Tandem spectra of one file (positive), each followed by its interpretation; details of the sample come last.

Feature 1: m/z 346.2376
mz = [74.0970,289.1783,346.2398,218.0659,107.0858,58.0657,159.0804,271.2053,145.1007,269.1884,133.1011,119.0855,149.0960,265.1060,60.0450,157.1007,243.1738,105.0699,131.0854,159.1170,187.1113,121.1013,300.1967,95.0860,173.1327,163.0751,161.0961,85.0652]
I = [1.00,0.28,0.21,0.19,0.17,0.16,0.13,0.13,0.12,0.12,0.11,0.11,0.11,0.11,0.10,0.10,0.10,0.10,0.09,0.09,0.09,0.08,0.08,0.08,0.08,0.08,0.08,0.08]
label = ["C4H12N+","","precursor","","C8H11+","C3H8N+","C11H11O+","C19H27O+","","","","C9H11+","","","C2H6NO+","C12H13+","C17H23O+","C8H9+","","","C13H15O+","","C19H26NO2+","C7H11+","","C10H11O2+","C11H13O+","C5H9O+"]
Best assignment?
Best ion formula, uncertain: C21H32NO3+. RT = 2.9 min.
Chance of each structure for C21H31NO3 [M+H]+: 0.08 Samandaridine, CC12CCC3C(CCC4CC5NCC(O5)C43C)C1CC1OC(=O)CC12; 0.05 CC12CCC3C(CC=C4CC(OC(=O)CN)CCC43C)C1CCC2=O; 0.87 not listed

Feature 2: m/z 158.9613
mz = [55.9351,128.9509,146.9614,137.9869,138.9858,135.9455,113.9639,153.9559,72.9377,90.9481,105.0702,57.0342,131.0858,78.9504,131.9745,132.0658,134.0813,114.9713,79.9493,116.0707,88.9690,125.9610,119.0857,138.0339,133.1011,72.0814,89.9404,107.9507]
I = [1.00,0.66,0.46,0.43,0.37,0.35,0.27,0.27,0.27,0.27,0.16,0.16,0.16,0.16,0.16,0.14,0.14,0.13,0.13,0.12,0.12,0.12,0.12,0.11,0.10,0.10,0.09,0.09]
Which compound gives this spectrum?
Likely inorganic or metal-containing ion. RT = 3.0 min

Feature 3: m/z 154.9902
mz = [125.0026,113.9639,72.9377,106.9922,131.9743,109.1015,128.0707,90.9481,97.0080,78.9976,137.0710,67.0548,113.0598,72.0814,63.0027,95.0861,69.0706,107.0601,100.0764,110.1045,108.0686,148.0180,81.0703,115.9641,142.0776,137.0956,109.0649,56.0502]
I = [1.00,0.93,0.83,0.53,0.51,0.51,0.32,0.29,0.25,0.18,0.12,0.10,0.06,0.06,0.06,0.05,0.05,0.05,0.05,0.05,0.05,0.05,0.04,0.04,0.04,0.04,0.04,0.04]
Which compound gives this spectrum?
Probably not a sample metabolite as such: iron adduct ion, FeC4H7N2O+. RT = 3.0 min

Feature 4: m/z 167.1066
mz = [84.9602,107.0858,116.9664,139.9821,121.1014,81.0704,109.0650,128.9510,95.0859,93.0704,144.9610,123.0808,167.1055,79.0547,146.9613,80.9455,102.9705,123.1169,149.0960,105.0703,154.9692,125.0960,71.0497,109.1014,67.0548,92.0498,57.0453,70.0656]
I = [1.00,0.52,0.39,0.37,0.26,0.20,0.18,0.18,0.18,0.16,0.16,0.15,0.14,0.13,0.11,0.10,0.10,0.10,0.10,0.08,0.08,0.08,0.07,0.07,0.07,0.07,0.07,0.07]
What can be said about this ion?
Likely formula C10H14O2 ([M+H]+, ion C10H15O2+). Much of the strong signal is not assigned to this ion. RT = 3.1 min

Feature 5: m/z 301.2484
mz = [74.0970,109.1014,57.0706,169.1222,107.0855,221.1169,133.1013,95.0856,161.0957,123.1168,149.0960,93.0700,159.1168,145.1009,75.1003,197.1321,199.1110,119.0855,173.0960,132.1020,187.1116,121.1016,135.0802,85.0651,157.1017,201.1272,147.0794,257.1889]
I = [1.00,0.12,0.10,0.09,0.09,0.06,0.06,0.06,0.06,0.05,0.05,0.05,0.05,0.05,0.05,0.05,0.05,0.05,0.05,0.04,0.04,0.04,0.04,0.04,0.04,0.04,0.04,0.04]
label = ["C4H12N+","C8H13+","C4H9+","C10H17O2+","C8H11+","","","C7H11+","C11H13O+","","","C7H9+","","","","","","C9H11+","","C6H14NO2+","","","","","","","",""]
Identity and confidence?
Best ion formula, uncertain: C16H33N2O3+. This ion alone may not settle the call. RT = 3.0 min

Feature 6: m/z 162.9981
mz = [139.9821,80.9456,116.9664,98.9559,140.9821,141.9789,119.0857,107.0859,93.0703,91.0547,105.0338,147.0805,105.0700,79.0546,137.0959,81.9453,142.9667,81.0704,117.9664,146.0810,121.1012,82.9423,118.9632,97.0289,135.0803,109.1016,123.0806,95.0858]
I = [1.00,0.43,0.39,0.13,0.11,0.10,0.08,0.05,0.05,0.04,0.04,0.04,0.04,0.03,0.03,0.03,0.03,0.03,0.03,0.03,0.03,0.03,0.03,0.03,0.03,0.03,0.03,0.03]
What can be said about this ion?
Likely inorganic or metal-containing ion. RT = 3.0 min

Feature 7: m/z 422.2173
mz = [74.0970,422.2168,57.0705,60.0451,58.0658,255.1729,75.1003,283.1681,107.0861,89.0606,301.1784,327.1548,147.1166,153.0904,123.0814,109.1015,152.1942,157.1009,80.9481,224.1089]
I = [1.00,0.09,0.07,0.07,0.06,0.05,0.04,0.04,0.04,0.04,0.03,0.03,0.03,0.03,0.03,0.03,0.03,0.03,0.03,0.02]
label = ["C4H12N+","precursor","C4H9+","C2H6NO+","C3H8N+","","","","","","","","","","","","","","",""]
Best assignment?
Best ion formula, uncertain: C22H32NO7+. RT = 2.9 min

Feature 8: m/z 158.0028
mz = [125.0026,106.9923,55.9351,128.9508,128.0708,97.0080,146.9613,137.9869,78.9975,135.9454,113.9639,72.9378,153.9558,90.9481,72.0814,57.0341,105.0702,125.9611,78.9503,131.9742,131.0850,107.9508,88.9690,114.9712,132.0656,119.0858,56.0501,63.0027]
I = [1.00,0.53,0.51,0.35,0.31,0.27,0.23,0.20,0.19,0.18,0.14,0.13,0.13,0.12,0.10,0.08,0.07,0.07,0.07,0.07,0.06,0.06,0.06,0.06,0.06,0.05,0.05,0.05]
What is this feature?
No formula scored well. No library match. RT = 2.9 min

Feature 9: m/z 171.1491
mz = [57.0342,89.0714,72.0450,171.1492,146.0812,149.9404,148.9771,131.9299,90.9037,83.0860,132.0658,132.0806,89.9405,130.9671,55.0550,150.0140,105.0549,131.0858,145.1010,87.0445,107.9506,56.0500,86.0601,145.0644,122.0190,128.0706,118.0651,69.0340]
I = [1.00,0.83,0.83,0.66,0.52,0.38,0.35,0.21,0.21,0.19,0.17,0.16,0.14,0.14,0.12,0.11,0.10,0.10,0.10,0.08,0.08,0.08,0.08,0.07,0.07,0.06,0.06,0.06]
label = ["C3H5O+","C3H9N2O+","C3H6NO+","precursor","","","","","","C6H11+","","","","","C4H7+","","","","","","","C3H6N+","C4H8NO+","","","","","C4H5O+"]
Identity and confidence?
Likely formula C9H18N2O ([M+H]+, ion C9H19N2O+). RT = 3.0 min

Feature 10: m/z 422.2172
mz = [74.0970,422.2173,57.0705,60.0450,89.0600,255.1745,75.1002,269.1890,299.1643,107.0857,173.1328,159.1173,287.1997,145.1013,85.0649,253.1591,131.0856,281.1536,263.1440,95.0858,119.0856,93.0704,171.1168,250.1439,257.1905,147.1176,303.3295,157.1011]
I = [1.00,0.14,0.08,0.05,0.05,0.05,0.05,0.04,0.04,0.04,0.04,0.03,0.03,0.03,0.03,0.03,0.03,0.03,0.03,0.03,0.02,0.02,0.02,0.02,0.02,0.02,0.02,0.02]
label = ["C4H12N+","precursor","C4H9+","C2H6NO+","C4H9O2+","C18H23O+","","","C19H23O3+","","","","","","","","","","","","","","","","","","",""]
Annotation?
Best ion formula, uncertain: C22H32NO7+. RT = 3.0 min

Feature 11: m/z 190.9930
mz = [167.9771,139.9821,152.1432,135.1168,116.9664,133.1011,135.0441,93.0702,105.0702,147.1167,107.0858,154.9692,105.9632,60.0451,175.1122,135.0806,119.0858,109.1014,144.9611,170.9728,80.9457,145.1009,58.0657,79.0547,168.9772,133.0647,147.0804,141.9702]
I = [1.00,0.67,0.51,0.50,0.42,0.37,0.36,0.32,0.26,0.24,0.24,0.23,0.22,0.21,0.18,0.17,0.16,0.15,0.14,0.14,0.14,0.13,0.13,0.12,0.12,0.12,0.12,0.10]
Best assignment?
Likely inorganic or metal-containing ion. This scan alone may not settle the call. RT = 2.9 min

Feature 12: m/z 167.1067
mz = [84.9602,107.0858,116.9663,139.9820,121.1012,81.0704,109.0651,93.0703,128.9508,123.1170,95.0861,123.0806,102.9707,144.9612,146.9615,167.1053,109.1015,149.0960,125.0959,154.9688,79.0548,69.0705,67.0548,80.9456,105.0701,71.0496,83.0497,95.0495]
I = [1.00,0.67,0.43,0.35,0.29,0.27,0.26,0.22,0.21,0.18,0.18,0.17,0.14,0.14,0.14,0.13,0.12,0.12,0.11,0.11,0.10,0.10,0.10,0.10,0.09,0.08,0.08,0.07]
label = ["","C8H11+","","","","C6H9+","C7H9O+","C7H9+","","","C7H11+","C8H11O+","","","","precursor","C8H13+","","C8H13O+","","C6H7+","C5H9+","C5H7+","","C8H9+","C4H7O+","C5H7O+","C6H7O+"]
Best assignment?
Likely formula C10H14O2 ([M+H]+, ion C10H15O2+). RT = 3.0 min

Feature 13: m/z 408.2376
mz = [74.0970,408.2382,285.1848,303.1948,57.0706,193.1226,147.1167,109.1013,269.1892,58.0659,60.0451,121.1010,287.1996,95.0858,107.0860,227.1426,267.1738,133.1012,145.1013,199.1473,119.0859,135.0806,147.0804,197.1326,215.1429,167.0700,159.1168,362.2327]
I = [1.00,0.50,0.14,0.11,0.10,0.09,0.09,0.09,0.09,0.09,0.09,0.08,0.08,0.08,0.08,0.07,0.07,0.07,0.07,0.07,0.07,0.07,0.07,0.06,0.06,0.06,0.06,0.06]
label = ["C4H12N+","precursor","C19H25O2+","","C4H9+","C12H17O2+","","C8H13+","","C3H8N+","C2H6NO+","","","C7H11+","C8H11+","C16H19O+","C19H23O+","","","","C9H11+","C9H11O+","C10H11O+","C15H17+","C15H19O+","C9H11O3+","","C21H32NO4+"]
Annotation?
Likely formula C22H33NO6 ([M+H]+, ion C22H34NO6+). RT = 2.9 min

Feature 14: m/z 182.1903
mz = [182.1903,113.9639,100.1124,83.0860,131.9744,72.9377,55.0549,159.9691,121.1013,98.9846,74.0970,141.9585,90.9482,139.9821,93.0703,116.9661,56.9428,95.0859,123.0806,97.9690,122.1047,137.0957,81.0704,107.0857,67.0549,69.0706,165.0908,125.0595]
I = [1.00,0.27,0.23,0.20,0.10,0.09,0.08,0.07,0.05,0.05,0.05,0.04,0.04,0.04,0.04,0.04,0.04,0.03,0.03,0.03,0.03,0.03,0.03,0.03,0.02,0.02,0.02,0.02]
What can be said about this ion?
Composition C12H24N+; not identified further. RT = 2.9 min

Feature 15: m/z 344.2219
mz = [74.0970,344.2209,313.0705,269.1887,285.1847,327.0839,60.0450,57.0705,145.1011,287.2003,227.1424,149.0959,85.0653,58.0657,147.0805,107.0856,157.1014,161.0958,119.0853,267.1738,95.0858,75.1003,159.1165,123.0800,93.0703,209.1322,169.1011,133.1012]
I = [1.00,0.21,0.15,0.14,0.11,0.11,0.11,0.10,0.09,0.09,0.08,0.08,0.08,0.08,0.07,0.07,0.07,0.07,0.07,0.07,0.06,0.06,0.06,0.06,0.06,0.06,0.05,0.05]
label = ["C4H12N+","precursor","","","C19H25O2+","","C2H6NO+","C4H9+","","C19H27O2+","","","C5H9O+","C3H8N+","C10H11O+","C8H11+","C12H13+","C11H13O+","C9H11+","C19H23O+","C7H11+","","","C8H11O+","C7H9+","C16H17+","C13H13+",""]
Which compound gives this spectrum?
Best ion formula, uncertain: C21H30NO3+. RT = 3.1 min

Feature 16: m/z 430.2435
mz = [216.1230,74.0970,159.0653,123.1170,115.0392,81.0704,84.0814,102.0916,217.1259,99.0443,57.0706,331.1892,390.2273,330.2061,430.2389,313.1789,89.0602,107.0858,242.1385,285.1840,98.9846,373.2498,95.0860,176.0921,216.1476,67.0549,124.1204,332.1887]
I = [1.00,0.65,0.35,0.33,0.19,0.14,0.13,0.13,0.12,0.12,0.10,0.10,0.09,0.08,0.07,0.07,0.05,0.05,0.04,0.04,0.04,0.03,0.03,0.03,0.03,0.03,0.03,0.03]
label = ["C10H18NO4+","C4H12N+","C7H11O4+","","C5H7O3+","C6H9+","C5H10N+","C5H12NO+","","C5H7O2+","C4H9+","","","C20H28NO3+","","","C4H9O2+","C8H11+","C12H20NO4+","","","","","","","","",""]
Which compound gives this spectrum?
Tentatively COC(=O)CCC(=O)OCCN1C(C)(C)CC(OC(=O)CCC(=O)OC)CC1(C)C or a related isomer (C21H35NO8, [M+H]+). RT = 3.0 min.
Chance of each structure for C21H35NO8 [M+H]+: 0.30 COC(=O)CCC(=O)OCCN1C(C)(C)CC(OC(=O)CCC(=O)OC)CC1(C)C; 0.09 CC1(C)CC(OC(=O)CCCC(=O)O)CC(C)(C)N1CCOC(=O)CCCC(=O)O (in silico); 0.61 not listed

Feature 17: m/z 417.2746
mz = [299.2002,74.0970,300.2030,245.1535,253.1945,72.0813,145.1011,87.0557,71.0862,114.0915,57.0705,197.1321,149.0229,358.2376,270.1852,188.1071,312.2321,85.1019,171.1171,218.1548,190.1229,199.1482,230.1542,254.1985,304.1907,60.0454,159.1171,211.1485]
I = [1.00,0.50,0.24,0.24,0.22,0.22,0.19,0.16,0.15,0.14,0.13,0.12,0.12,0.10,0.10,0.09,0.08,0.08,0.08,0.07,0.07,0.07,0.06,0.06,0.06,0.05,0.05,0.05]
label = ["C20H27O2+","C4H12N+","","C16H21O2+","C19H25+","C4H10N+","","C3H7N2O+","C5H11+","C6H12NO+","C4H9+","C15H17+","C8H5O3+","C22H32NO3+","C18H24NO+","C12H14NO+","C21H30NO+","C6H13+","C13H15+","C14H20NO+","C12H16NO+","C15H19+","C15H20NO+","","C18H26NO3+","C2H6NO+","","C16H19+"]
What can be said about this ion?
Best ion formula, uncertain: C24H37N2O4+. This ion alone may not settle the call. RT = 3.0 min

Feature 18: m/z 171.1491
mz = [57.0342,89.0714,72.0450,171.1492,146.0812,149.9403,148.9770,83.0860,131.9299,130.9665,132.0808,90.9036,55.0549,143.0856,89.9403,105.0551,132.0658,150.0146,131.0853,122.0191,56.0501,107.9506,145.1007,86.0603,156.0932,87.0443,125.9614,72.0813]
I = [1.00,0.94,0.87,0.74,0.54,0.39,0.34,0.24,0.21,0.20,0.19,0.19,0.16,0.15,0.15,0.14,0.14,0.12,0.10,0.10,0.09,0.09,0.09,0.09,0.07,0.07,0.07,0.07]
label = ["C3H5O+","C3H9N2O+","C3H6NO+","precursor","","","","C6H11+","","","","","C4H7+","","","","","","","","C3H6N+","","","C4H8NO+","","","","C4H10N+"]
Annotation?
Likely formula C9H18N2O ([M+H]+, ion C9H19N2O+). RT = 2.9 min

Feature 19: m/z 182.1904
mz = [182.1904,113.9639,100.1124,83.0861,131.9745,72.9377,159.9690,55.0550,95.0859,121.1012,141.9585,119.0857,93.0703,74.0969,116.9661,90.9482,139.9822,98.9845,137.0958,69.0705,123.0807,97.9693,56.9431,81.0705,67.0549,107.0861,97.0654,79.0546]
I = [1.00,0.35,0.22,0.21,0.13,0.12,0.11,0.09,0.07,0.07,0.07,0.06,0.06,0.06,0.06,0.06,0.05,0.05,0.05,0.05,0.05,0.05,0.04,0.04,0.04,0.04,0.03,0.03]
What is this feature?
Composition C12H24N+; not identified further. RT = 3.0 min

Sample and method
Source given for the study: environmental samples
Acquired on: Q Exactive HF
Preparation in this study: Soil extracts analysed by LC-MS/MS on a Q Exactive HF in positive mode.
Study design: Non-targeted LC-MS/MS profiling of the soil metabolome from a forest, sampled. The runs are soil samples with blanks and pooled QC; no treatment groups are defined.
Run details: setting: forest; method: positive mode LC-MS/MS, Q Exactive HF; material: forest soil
Data set: Tuebingen Forest Soil Meta-Metabolome
